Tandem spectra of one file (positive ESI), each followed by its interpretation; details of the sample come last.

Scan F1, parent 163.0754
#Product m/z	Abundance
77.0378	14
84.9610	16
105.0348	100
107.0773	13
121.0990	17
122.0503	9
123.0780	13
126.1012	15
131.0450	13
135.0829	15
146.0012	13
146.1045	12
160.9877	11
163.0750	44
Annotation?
Ion C10H11O2+, likely [M+H]+ of C10H10O2; structure open. Observed at 2.9 min.

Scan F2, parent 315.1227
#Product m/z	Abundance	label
95.0503	3
105.0326	16	C7H5O+
109.0624	3
137.0995	3
141.0927	5
149.0593	100	C9H9O2+ loss of C9H10O3
149.0853	3
150.0628	11
183.0972	4
194.0942	3
195.0988	3
245.0645	3
261.1445	3
281.1726	5
What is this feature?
Ion C18H19O5+, likely [M+H]+ of C18H18O5; structure open. This scan alone may not settle the call. Estimated probability 0.75. Observed at 3.1 min.
Ranked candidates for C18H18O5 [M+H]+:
33% Diethylene glycol dibenzoate, O=C(OCCOCCOC(=O)c1ccccc1)c1ccccc1
67% something else

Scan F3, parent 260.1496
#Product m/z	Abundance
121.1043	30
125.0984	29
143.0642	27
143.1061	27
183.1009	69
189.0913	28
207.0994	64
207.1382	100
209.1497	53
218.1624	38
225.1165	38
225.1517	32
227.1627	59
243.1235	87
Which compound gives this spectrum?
Tentative composition C12H22NO5+. Much of the strong signal is not assigned to this ion. Observed at 2.9 min.

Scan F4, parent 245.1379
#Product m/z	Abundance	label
121.1011	14	C9H13+ loss of C3H8O5
131.0840	7
135.1153	7
139.1117	12	C9H15O+ loss of C3H6O4
151.1098	7
163.1116	16	C11H15O+ loss of CH6O4
173.0960	10	C12H13O+ loss of H8O4
181.1231	9	C11H17O2+ loss of CH2O2 + H2O
191.1067	8	C12H15O2+ loss of 3 H2O
198.1846	7
209.1184	27	C12H17O3+ loss of 2 H2O
209.1551	8
227.1277	32	C12H19O4+ loss of H2O
245.1395	100	C12H21O5+ (precursor)
What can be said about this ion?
Tentative composition C12H21O5+. Estimated probability 0.81. Observed at 3.2 min.

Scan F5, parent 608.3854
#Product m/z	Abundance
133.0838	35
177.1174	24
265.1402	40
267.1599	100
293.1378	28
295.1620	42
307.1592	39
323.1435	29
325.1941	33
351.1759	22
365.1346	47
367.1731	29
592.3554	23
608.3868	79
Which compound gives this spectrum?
Tentative composition C26H58NO14+. The call may need more than this one scan. Observed at 2.9 min.

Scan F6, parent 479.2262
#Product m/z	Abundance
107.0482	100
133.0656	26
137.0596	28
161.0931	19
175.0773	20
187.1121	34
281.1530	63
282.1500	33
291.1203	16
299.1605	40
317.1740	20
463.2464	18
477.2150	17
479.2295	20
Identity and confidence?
Tentative composition C25H35O9+. Observed at 3.2 min.

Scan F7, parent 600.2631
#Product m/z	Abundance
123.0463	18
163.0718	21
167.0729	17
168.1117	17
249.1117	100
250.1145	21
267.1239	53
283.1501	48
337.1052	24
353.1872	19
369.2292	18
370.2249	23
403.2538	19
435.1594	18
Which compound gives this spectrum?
Composition C28H42NO13+; not identified further. This scan alone may not settle the call. Observed at 2.8 min.

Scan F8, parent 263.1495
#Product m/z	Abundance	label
97.1008	12	C7H13+ loss of C5H10O6
125.0962	30	C8H13O+ loss of C4H10O5
171.1052	14
189.1128	35	C9H17O4+ loss of C3H6O2
205.0860	46
207.1063	13
209.1509	12
217.0853	15
227.1282	100	C12H19O4+ loss of 2 H2O
227.1629	25
228.1313	11
228.1701	12
245.1399	87	C12H21O5+ loss of H2O
246.1427	27
Best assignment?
Tentative composition C12H23O6+. Another ion of the same compound would help confirm this. Estimated probability 0.86. Observed at 3.1 min.

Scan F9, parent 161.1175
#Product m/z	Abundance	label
79.0521	8
81.0683	9
81.0816	10
83.0874	9
84.0901	8
97.1005	100	C7H13+ loss of CH2O2 + H2O
97.9678	9
105.0312	10
107.0862	35	C8H11+ loss of 3 H2O
114.0876	9
125.0956	98	C8H13O+ loss of 2 H2O
125.1197	10
126.1014	10
143.1068	78	C8H15O2+ loss of H2O
Identity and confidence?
Ion C8H17O3+, likely [M+H]+ of C8H16O3; structure open. This scan alone may not settle the call. Estimated probability 0.86. Observed at 2.8 min.
Ranked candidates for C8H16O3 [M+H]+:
17% 3-Hydroxyoctanoic acid, CCCCCC(O)CC(=O)O
7% 2,4-dihydroxy-6-methylheptanal, CC(C)CC(O)CC(O)C=O
4% 2,6-dihydroxy-2-methylheptan-3-one, CC(O)CCC(=O)C(C)(C)O
72% something else

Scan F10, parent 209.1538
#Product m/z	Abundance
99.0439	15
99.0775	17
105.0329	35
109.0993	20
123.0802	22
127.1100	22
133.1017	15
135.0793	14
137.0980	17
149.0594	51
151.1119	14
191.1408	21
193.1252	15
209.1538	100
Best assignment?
Composition C13H21O2+; not identified further. Observed at 3.0 min.

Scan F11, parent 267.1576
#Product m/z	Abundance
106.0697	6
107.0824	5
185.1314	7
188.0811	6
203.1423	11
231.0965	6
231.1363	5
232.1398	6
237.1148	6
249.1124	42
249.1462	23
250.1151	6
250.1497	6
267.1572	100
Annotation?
Tentative composition C13H24NaO4+. Observed at 2.7 min.

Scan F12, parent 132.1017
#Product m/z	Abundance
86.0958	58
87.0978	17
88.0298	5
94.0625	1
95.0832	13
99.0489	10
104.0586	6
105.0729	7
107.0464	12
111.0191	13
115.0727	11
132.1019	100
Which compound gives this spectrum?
Composition C6H14NO2+; not identified further. This scan alone may not settle the call. Observed at 2.8 min.

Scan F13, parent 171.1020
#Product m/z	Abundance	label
81.0681	12
83.0841	29
93.0672	12
97.1006	69	C7H13+ loss of C2H2O3
101.0948	8
107.0845	27	C8H11+ loss of CH2O2 + H2O
125.0957	100	C8H13O+ loss of CH2O2
126.0976	13
127.0750	8	C7H11O2+ loss of C2H4O
135.0803	9	C9H11O+ loss of 2 H2O
143.1083	16
144.1313	8
153.0897	30
171.1019	14	C9H15O3+ (precursor)
What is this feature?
Composition C9H15O3+; not identified further. This scan alone may not settle the call. Estimated probability 0.96. Observed at 3.1 min.
Ranked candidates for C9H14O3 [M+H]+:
5% 3-butyl-3-methyloxolane-2,5-dione, CCCCC1(C)CC(=O)OC1=O
4% 3,3,4,4-tetramethyloxane-2,6-dione, CC1(C)CC(=O)OC(=O)C1(C)C
3% 3-methyl-3-propyloxane-2,6-dione, CCCC1(C)CCC(=O)OC1=O
88% something else

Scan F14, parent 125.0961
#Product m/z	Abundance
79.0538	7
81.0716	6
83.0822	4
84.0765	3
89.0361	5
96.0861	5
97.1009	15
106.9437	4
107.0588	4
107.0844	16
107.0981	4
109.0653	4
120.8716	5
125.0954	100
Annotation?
Composition C8H13O+; not identified further. Possibly formed in the source. Observed at 2.8 min.

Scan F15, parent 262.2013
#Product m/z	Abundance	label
109.1014	12	C8H13+ loss of C5H15NO4
125.0956	9	C8H13O+ loss of C5H15NO3
127.1117	26	C8H15O+ loss of C5H13NO3
137.0950	6
151.1111	12	C10H15O+ loss of C3H13NO3
171.1014	9
173.1311	8
189.1110	18	C9H17O4+ loss of C4H11N
191.1413	11
209.1536	27	C13H21O2+ loss of 2 H2O + NH3
227.1287	17
227.1641	100	C13H23O3+ loss of H2O + NH3
228.1674	16
245.1376	27
Identity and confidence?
Ion C13H28NO4+, likely [M+NH4]+ of C13H24O4; structure open. This scan alone may not settle the call. Estimated probability 0.90. Observed at 3.0 min.

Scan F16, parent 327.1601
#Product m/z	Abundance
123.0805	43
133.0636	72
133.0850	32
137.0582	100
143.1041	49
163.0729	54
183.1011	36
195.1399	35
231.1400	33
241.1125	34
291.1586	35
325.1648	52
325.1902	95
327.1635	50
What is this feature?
Composition C20H23O4+; not identified further. This scan alone may not settle the call. Much of the strong signal is not assigned to this ion. Observed at 3.1 min.

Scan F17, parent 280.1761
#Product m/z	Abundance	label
97.1011	11	C7H13+ loss of C5H13NO6
99.0415	15
125.0960	33	C8H13O+ loss of C4H13NO5
153.0547	9	C8H9O3+ loss of C4H17NO3
171.1014	33	C9H15O3+ loss of C3H11NO3
189.1116	43	C9H17O4+ loss of C3H9NO2
190.1205	11
205.0936	10
227.1285	93	C12H19O4+ loss of 2 H2O + NH3
228.1286	15
245.1400	100
246.1427	17
247.1495	15
263.1506	32	C12H23O6+ loss of NH3
What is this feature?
Tentatively the lipid MG 9:1;O2 (C12H22O6, [M+NH4]+). Estimated probability 0.52. Observed at 3.1 min.

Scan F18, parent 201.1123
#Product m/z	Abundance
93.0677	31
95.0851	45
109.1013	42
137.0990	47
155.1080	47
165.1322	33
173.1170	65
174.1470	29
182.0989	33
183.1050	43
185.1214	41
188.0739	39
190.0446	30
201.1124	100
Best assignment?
Composition C10H17O4+; not identified further. Much of the strong signal is not assigned to this ion. Observed at 2.9 min.

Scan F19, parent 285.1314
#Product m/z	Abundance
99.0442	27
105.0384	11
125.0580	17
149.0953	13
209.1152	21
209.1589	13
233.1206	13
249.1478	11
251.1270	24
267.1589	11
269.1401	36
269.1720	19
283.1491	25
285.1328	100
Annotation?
Tentative composition C12H22NaO6+. This scan alone may not settle the call. Observed at 3.1 min.

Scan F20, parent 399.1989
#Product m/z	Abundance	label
167.0703	6	C9H11O3+
189.1288	6
209.1136	8	C10H18NaO3+ loss of C8H14O5
211.0940	100	C9H16NaO4+ loss of C9H16O4
212.0978	12
225.1079	6
245.0791	6
259.0570	10
267.1590	6	C15H23O4+ loss of C3H9NaO4
362.2343	5
365.1971	5
397.1927	7
397.2016	10
397.2179	7
Best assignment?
Tentative composition C18H32NaO8+. Another ion of the same compound would help confirm this. Estimated probability 0.59. Observed at 3.2 min.

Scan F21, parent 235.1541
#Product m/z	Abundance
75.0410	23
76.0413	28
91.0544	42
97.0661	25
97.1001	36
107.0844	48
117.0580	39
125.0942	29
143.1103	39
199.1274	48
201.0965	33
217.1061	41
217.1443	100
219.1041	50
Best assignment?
Tentative composition C11H23O5+. Much of the strong signal is not assigned to this ion. Observed at 2.8 min.

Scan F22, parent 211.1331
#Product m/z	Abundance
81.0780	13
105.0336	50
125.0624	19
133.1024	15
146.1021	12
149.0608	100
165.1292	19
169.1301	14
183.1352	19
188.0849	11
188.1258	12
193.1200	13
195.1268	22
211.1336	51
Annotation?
Composition C12H19O3+; not identified further. Observed at 2.9 min.

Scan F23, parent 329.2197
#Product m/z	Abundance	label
105.0333	6	C7H5O+
109.1019	5	C8H13+
149.0597	75	C9H9O2+ loss of C6H20N4O2
151.0749	8	C9H11O2+ loss of C6H18N4O2
155.1083	20
175.1189	14	C6H15N4O2+ loss of C9H14O2
183.1129	5	C9H15N2O2+ loss of C6H14N2O2
193.1607	6
195.1008	7	C11H15O3+ loss of C4H14N4O
293.2102	8
295.1933	7
311.1349	7
327.2125	6
329.2196	100
Best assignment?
Tentative composition C15H29N4O4+. This scan alone may not settle the call. Estimated probability 0.71. Observed at 2.9 min.

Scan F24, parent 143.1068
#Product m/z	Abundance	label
83.0849	18	C6H11+ loss of C2H4O2
84.0530	8
84.0892	7
87.0774	7
93.0723	7
97.1010	45	C7H13+ loss of CH2O2
98.1034	18
101.0591	7	C5H9O2+ loss of C3H6
107.0855	22	C8H11+ loss of 2 H2O
108.0869	15
125.0551	12
125.0955	96	C8H13O+ loss of H2O
126.1001	15
143.1061	100	C8H15O2+ (precursor)
Annotation?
Ion C8H15O2+, likely [M+H]+ of C8H14O2; structure open. This scan alone may not settle the call. Estimated probability 0.92. Observed at 2.7 min.
Ranked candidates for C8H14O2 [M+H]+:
9% gamma-Octanolactone, CCCCC1CCC(=O)O1
4% 3,6-Octanedione, CCC(=O)CCC(=O)CC
3% 6-methylheptane-2,5-dione, CC(=O)CCC(=O)C(C)C
3% 3-methylheptane-2,6-dione, CC(=O)CCC(C)C(C)=O
3% 2,5-Octanedione, CCCC(=O)CCC(C)=O
78% something else

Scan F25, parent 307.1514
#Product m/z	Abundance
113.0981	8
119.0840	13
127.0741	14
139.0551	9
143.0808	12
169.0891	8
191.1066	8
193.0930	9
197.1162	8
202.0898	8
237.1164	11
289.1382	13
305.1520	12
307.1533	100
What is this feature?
Tentative composition C15H24NaO5+. This scan alone may not settle the call. Observed at 2.9 min.

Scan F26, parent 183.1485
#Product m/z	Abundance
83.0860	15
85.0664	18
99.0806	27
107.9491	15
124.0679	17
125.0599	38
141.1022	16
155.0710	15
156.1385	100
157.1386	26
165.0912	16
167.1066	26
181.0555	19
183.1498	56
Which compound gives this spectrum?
Tentative composition C10H19N2O+. The call may need more than this one scan. Much of the strong signal is not assigned to this ion. Observed at 3.3 min.

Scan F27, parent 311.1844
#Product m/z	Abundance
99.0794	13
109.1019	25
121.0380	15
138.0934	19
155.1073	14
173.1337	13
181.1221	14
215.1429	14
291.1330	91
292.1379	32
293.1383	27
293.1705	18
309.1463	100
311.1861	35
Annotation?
Tentative composition C17H27O5+. The call may need more than this one scan. Much of the strong signal is not assigned to this ion. Observed at 3.2 min.

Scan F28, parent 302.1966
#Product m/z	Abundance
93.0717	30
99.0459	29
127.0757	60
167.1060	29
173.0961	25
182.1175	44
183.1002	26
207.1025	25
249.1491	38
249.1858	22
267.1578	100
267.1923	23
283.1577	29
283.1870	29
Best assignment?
Tentative composition C15H28NO5+. Observed at 2.9 min.

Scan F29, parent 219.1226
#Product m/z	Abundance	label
81.0708	10	C6H9+ loss of C4H10O5
95.0860	8	C7H11+ loss of C3H8O5
99.0806	9	C6H11O+ loss of C4H8O4
109.1013	39	C8H13+ loss of C2H6O5
137.0957	22	C9H13O+ loss of CH6O4
155.1054	100
159.0777	9
170.1358	11
173.1171	76	C9H17O3+ loss of CH2O2
174.1168	20
183.0998	14
183.1363	10
201.1116	27	C10H17O4+ loss of H2O
215.0234	8
Best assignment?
Ion C10H19O5+, likely [M+H]+ of C10H18O5; structure open. Estimated probability 0.79. Observed at 2.9 min.

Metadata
Sample origin: Homo sapiens
Acquired on: maXis
Preparation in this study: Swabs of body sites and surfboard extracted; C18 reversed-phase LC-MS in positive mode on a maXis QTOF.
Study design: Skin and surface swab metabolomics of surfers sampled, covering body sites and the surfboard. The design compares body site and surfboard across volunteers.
Material: skin swab: Eye
Method: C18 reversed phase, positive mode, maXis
Project: Surferbiome Ireland
Tags: surfer, american gut
Accession: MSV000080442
